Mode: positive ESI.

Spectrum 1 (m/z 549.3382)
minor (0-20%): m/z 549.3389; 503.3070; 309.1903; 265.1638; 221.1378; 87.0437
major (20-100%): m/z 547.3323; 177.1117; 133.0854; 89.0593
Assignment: Low-mass fragments fit 133.0854 C6H13O3+, 89.0593 C4H9O2+, 87.0437 C4H7O2+. Often a marker: 133.0854 (polyethylene glycol unit), 89.0593 (polyethylene glycol unit); isomers are possible. No formula scored well. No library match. RT = 2.9 min

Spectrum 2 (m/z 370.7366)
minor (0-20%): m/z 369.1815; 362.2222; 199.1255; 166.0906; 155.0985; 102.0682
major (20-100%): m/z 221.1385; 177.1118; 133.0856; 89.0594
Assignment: Low-mass fragments fit 133.0856 C6H13O3+, 89.0594 C4H9O2+. Often a marker: 133.0856 (polyethylene glycol unit), 89.0594 (polyethylene glycol unit); isomers are possible. No formula scored well. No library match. RT = 3.2 min

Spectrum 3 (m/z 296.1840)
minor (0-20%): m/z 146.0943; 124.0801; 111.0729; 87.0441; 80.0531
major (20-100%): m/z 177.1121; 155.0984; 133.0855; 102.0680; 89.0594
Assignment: Low-mass fragments fit 133.0855 C6H13O3+, 89.0594 C4H9O2+, 87.0441 C4H7O2+. Often a marker: 133.0855 (polyethylene glycol unit), 89.0594 (polyethylene glycol unit); isomers are possible. No formula scored well. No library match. RT = 3.0 min

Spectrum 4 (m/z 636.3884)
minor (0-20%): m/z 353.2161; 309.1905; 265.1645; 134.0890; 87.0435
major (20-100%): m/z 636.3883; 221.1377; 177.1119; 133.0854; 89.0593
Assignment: Low-mass fragments fit 133.0854 C6H13O3+, 89.0593 C4H9O2+, 87.0435 C4H7O2+. Often a marker: 133.0854 (polyethylene glycol unit), 89.0593 (polyethylene glycol unit); isomers are possible. No formula scored well. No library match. RT = 3.0 min

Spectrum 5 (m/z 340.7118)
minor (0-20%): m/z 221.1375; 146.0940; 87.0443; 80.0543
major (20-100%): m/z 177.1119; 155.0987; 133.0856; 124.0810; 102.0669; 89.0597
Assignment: Low-mass fragments fit 133.0856 C6H13O3+, 89.0597 C4H9O2+. Often a marker: 133.0856 (polyethylene glycol unit), 89.0597 (polyethylene glycol unit); isomers are possible. No formula scored well. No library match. RT = 3.1 min

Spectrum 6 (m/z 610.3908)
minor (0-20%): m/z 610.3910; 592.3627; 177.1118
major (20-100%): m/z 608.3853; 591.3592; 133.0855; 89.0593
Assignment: Low-mass fragments fit 133.0855 C6H13O3+, 89.0593 C4H9O2+. Often a marker: 133.0855 (polyethylene glycol unit), 89.0593 (polyethylene glycol unit); isomers are possible. No formula scored well. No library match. RT = 3.0 min

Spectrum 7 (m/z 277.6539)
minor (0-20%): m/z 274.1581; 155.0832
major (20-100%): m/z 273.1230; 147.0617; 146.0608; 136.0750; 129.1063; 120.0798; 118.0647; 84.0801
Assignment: No formula scored well. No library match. RT = 3.1 min

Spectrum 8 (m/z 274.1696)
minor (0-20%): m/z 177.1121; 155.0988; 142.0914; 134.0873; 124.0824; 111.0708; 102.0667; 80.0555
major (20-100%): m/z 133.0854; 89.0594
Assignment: No formula scored well. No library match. RT = 2.9 min

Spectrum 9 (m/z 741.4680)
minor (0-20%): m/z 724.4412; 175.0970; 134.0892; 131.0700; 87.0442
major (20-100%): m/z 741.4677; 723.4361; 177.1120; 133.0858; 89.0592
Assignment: Low-mass fragments fit 133.0858 C6H13O3+, 131.0700 C6H11O3+, 89.0592 C4H9O2+, 87.0442 C4H7O2+. Often a marker: 133.0858 (polyethylene glycol unit), 89.0592 (polyethylene glycol unit); isomers are possible. No formula scored well. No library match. RT = 3.2 min

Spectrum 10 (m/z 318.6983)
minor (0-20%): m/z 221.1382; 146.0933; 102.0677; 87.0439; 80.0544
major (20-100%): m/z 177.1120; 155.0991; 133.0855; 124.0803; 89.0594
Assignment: Low-mass fragments fit 89.0594 C4H9O2+, 87.0439 C4H7O2+. Often a marker: 89.0594 (polyethylene glycol unit); isomers are possible. No formula scored well. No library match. RT = 3.0 min

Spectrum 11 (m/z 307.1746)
minor (0-20%): m/z 221.1361; 210.1189; 188.1040; 131.0657; 90.0635
major (20-100%): m/z 177.1125; 166.0893; 144.0771; 133.0856 [C6H13O3+]; 89.0600 [C4H9O2+]
Assignment: Tentative composition C14H27O7+. Another ion of the same compound would help confirm this. RT = 3.0 min

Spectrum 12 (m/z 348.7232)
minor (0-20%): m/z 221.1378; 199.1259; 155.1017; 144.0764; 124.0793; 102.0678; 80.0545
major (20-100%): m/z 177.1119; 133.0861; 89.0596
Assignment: Low-mass fragments fit 144.0764 C5H10N3O2+, 89.0596 C4H9O2+. Often a marker: 89.0596 (polyethylene glycol unit); isomers are possible. No formula scored well. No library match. RT = 3.1 min

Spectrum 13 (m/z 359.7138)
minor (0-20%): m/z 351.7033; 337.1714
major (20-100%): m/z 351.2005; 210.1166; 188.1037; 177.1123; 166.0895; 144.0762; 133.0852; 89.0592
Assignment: Low-mass fragments fit 144.0762 C5H10N3O2+, 133.0852 C6H13O3+, 89.0592 C4H9O2+. Often a marker: 133.0852 (polyethylene glycol unit), 89.0592 (polyethylene glycol unit); isomers are possible. No formula scored well. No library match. RT = 3.1 min

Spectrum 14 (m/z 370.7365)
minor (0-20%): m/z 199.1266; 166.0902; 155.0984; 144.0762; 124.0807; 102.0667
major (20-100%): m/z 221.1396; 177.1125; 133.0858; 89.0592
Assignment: Low-mass fragments fit 144.0762 C5H10N3O2+, 133.0858 C6H13O3+, 89.0592 C4H9O2+. Often a marker: 133.0858 (polyethylene glycol unit), 89.0592 (polyethylene glycol unit); isomers are possible. No formula scored well. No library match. RT = 3.2 min

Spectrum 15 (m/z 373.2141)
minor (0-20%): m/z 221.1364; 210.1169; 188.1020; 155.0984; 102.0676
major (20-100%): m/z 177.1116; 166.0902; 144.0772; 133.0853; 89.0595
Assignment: Likely magnesium adduct ion: MgC11H33N4O8+. RT = 3.2 min

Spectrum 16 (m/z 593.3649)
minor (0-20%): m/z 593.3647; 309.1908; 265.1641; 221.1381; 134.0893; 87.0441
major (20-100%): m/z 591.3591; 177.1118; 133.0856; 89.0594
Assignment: Low-mass fragments fit 133.0856 C6H13O3+, 89.0594 C4H9O2+, 87.0441 C4H7O2+. Often a marker: 133.0856 (polyethylene glycol unit), 89.0594 (polyethylene glycol unit); isomers are possible. No formula scored well. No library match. RT = 3.0 min

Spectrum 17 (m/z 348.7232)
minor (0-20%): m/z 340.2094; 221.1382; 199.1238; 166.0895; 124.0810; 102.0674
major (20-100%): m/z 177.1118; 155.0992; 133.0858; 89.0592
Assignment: Low-mass fragments fit 133.0858 C6H13O3+, 89.0592 C4H9O2+. Often a marker: 133.0858 (polyethylene glycol unit), 89.0592 (polyethylene glycol unit); isomers are possible. No formula scored well. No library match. RT = 3.1 min

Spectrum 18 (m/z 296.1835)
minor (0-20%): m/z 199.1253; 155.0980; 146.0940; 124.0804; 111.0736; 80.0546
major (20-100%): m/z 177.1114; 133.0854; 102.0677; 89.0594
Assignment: Low-mass fragments fit 133.0854 C6H13O3+, 89.0594 C4H9O2+. Often a marker: 133.0854 (polyethylene glycol unit), 89.0594 (polyethylene glycol unit); isomers are possible. No formula scored well. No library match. RT = 3.0 min

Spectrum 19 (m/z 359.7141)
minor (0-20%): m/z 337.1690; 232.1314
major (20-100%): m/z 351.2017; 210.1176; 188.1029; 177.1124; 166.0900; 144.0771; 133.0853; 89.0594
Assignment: Low-mass fragments fit 133.0853 C6H13O3+, 89.0594 C4H9O2+. Often a marker: 133.0853 (polyethylene glycol unit), 89.0594 (polyethylene glycol unit); isomers are possible. No formula scored well. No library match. RT = 3.1 min

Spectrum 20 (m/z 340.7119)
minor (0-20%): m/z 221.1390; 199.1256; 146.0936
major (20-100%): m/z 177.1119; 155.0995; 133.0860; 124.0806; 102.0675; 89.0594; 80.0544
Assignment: Low-mass fragments fit 89.0594 C4H9O2+. Often a marker: 89.0594 (polyethylene glycol unit); isomers are possible. No formula scored well. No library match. RT = 3.1 min

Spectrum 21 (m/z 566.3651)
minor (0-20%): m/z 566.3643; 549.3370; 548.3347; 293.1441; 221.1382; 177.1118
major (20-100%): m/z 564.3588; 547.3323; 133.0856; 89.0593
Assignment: Low-mass fragments fit 133.0856 C6H13O3+, 89.0593 C4H9O2+. Often a marker: 133.0856 (polyethylene glycol unit), 89.0593 (polyethylene glycol unit); isomers are possible. No formula scored well. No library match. RT = 2.9 min

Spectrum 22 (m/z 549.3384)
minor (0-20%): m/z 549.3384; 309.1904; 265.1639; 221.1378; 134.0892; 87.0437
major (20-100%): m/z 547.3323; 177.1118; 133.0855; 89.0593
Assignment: Low-mass fragments fit 133.0855 C6H13O3+, 89.0593 C4H9O2+, 87.0437 C4H7O2+. Often a marker: 133.0855 (polyethylene glycol unit), 89.0593 (polyethylene glycol unit); isomers are possible. No formula scored well. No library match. RT = 2.9 min

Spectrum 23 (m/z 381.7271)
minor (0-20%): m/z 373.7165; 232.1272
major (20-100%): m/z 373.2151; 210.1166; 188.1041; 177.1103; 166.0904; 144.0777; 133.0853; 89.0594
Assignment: Low-mass fragments fit 133.0853 C6H13O3+, 89.0594 C4H9O2+. Often a marker: 133.0853 (polyethylene glycol unit), 89.0594 (polyethylene glycol unit); isomers are possible. No formula scored well. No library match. RT = 3.2 min

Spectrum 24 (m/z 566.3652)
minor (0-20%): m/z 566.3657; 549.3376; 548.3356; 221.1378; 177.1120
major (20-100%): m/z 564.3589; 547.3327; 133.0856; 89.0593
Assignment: Low-mass fragments fit 133.0856 C6H13O3+, 89.0593 C4H9O2+. Often a marker: 133.0856 (polyethylene glycol unit), 89.0593 (polyethylene glycol unit); isomers are possible. No formula scored well. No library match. RT = 2.9 min

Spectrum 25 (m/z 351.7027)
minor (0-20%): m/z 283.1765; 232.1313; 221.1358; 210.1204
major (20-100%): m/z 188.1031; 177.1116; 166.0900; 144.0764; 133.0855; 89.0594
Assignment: Low-mass fragments fit 144.0764 C5H10N3O2+, 133.0855 C6H13O3+, 89.0594 C4H9O2+. Often a marker: 133.0855 (polyethylene glycol unit), 89.0594 (polyethylene glycol unit); isomers are possible. No formula scored well. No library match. RT = 3.1 min

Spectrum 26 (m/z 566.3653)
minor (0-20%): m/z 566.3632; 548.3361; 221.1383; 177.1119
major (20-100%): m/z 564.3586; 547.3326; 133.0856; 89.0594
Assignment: Low-mass fragments fit 133.0856 C6H13O3+, 89.0594 C4H9O2+. Often a marker: 133.0856 (polyethylene glycol unit), 89.0594 (polyethylene glycol unit); isomers are possible. No formula scored well. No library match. RT = 2.9 min

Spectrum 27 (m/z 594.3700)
minor (0-20%): m/z 594.3717 [precursor]; 265.1639 [C12H25O6+]; 221.1376 [C10H21O5+]; 134.0888; 87.0438 [C4H7O2+]
major (20-100%): m/z 592.3621; 591.3591; 177.1118 [C8H17O4+]; 133.0858 [C6H13O3+]; 89.0593 [C4H9O2+]
Assignment: Likely formula C25H52O14 ([M+NH4]+, ion C25H56NO14+). RT = 3.0 min.
Chance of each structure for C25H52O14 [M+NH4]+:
  OCCOCCOCCOCCOCCOCCOCCOCCOCCOCCOCCOCCOCO (in silico) 0.08
  OCCOCCOCCOCCOCCOCCOCCOCCOCCOCCOCCOCC(O)CO (in silico) 0.05
  other 0.87

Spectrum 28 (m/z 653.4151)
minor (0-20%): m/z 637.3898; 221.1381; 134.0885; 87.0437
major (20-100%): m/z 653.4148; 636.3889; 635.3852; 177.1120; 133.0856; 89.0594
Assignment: Low-mass fragments fit 133.0856 C6H13O3+, 89.0594 C4H9O2+, 87.0437 C4H7O2+. Often a marker: 133.0856 (polyethylene glycol unit), 89.0594 (polyethylene glycol unit); isomers are possible. No formula scored well. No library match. RT = 3.0 min

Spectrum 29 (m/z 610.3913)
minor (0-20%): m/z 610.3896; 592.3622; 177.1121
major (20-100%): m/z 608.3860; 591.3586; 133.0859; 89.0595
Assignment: Low-mass fragments fit 133.0859 C6H13O3+, 89.0595 C4H9O2+. Often a marker: 133.0859 (polyethylene glycol unit), 89.0595 (polyethylene glycol unit); isomers are possible. No formula scored well. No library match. RT = 3.0 min

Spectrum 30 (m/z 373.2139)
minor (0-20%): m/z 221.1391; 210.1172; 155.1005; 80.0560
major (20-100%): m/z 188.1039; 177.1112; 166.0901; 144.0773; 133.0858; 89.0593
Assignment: Likely magnesium adduct ion: MgC11H33N4O8+. RT = 3.2 min

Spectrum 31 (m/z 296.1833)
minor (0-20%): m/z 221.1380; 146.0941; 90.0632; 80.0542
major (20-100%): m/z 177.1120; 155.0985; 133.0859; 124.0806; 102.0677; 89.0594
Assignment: Low-mass fragments fit 133.0859 C6H13O3+, 89.0594 C4H9O2+. Often a marker: 133.0859 (polyethylene glycol unit), 89.0594 (polyethylene glycol unit); isomers are possible. No formula scored well. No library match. RT = 3.0 min

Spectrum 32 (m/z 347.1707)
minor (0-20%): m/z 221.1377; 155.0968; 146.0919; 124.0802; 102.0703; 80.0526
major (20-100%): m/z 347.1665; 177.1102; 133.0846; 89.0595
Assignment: Low-mass fragments fit 146.0919 C5H12N3O2+, 89.0595 C4H9O2+. Often a marker: 89.0595 (polyethylene glycol unit); isomers are possible. No formula scored well. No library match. RT = 3.1 min

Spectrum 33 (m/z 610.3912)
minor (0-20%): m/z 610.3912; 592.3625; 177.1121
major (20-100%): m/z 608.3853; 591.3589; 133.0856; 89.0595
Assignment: Low-mass fragments fit 133.0856 C6H13O3+, 89.0595 C4H9O2+. Often a marker: 133.0856 (polyethylene glycol unit), 89.0595 (polyethylene glycol unit); isomers are possible. No formula scored well. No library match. RT = 3.0 min

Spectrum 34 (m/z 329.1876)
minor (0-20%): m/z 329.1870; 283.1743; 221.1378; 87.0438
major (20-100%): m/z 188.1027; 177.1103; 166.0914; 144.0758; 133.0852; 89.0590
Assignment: Low-mass fragments fit 133.0852 C6H13O3+, 89.0590 C4H9O2+, 87.0438 C4H7O2+. Often a marker: 133.0852 (polyethylene glycol unit), 89.0590 (polyethylene glycol unit); isomers are possible. No formula scored well. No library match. RT = 3.0 min

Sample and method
Sample origin: Homo sapiens
Instrument: maXis impact HD
Method: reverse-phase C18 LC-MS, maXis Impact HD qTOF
Extract: 90% ethanol-water
Material: stool (fecal swab)
Project: American Gut Phase 1 - Metabolomics
